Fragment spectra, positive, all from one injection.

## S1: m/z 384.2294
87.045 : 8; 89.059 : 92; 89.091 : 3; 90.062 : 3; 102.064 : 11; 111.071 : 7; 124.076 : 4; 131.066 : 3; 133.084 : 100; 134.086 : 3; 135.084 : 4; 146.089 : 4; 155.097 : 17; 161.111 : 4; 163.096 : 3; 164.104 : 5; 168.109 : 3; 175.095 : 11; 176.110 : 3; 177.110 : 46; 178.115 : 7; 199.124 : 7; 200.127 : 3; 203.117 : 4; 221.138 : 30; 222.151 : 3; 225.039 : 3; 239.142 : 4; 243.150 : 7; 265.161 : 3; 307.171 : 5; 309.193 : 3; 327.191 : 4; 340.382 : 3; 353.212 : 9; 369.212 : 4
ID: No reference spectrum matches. No confident formula. By mass alone: 102.064 C3H8N3O+, 89.059 C4H9O2+, 87.045 C4H7O2+. RT 3.2 min.

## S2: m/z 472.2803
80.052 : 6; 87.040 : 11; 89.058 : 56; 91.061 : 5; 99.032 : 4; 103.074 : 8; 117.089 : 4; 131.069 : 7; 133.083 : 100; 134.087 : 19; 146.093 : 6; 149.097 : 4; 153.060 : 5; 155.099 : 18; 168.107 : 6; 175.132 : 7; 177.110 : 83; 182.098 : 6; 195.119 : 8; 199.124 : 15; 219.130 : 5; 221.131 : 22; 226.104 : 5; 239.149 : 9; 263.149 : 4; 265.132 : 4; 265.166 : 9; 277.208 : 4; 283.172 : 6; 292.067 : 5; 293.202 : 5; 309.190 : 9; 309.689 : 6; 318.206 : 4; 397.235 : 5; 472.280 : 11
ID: Best ion formula, uncertain: C20H42NO11+. A better scan would help confirm this. RT 3.4 min.

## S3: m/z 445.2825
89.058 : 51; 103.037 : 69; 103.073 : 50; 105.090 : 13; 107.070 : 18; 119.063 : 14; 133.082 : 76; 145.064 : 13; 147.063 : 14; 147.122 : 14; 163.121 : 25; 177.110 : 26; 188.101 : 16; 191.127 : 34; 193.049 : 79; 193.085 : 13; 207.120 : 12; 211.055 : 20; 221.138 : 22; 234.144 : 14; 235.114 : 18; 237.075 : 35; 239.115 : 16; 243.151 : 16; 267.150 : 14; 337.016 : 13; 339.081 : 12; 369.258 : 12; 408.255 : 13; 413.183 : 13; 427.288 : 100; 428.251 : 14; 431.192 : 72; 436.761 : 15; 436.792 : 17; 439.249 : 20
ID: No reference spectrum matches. No confident formula. By mass alone: 107.070 C4H11O3+, 105.090 C5H13O2+, 103.037 C4H7O3+, 89.058 C4H9O2+. RT 3.3 min.

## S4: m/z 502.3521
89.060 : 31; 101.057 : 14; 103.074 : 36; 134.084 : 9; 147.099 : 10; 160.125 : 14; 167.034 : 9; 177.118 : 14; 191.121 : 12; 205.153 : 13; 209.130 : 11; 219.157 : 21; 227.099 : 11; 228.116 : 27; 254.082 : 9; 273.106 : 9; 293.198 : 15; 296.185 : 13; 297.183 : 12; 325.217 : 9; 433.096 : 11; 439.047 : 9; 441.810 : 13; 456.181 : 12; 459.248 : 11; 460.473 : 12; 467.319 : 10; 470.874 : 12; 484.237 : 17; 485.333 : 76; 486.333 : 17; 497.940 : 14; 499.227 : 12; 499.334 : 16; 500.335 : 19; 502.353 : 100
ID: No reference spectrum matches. No confident formula. Losses from the precursor: H2O + NH3 to 467.319. By mass alone: 89.060 C4H9O2+. RT 3.7 min.

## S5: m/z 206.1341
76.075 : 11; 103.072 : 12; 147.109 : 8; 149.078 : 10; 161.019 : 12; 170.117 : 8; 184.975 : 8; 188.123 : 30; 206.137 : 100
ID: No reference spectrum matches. No confident formula. Losses from the precursor: H2O to 188.123. RT 3.4 min.

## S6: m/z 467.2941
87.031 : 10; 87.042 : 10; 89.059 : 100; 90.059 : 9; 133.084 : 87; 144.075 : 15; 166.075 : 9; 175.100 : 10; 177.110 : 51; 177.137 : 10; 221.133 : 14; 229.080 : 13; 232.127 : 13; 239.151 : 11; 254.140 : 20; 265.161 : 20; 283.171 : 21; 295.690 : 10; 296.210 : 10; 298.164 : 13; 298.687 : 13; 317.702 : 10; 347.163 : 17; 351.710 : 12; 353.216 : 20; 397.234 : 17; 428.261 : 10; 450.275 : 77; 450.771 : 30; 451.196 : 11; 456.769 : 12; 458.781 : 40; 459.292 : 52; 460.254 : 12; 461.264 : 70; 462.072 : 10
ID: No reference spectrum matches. No confident formula. By mass alone: 144.075 C5H10N3O2+, 89.059 C4H9O2+, 87.042 C4H7O2+. RT 3.4 min.

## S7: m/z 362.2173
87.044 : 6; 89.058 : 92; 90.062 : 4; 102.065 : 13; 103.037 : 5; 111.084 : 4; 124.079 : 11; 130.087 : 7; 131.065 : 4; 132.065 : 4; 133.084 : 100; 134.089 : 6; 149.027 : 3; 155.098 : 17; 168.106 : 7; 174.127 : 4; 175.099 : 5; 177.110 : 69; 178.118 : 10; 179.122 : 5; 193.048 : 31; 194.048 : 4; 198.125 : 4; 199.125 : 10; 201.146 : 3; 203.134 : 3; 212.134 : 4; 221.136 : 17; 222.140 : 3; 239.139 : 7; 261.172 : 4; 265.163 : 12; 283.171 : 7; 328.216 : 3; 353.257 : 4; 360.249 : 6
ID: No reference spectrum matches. No confident formula. By mass alone: 89.058 C4H9O2+, 87.044 C4H7O2+. RT 3.1 min.

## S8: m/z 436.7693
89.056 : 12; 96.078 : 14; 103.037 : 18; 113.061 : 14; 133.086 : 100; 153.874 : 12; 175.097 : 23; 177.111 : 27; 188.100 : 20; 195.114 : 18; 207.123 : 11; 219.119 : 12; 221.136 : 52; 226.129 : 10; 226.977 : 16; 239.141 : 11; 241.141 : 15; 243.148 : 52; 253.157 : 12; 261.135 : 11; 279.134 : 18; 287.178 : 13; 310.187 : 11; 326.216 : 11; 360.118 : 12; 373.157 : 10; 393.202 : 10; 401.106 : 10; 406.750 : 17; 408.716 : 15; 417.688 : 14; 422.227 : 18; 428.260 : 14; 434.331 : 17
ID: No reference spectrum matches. No confident formula. By mass alone: 113.061 C6H9O2+, 103.037 C4H7O3+. RT 3.3 min.

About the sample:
Organism or sample type: Homo sapiens
Acquired on: maXis
Preparation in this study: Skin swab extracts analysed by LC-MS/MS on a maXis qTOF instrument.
Sample: material: skin swab extract
Title: skin swabs
Repository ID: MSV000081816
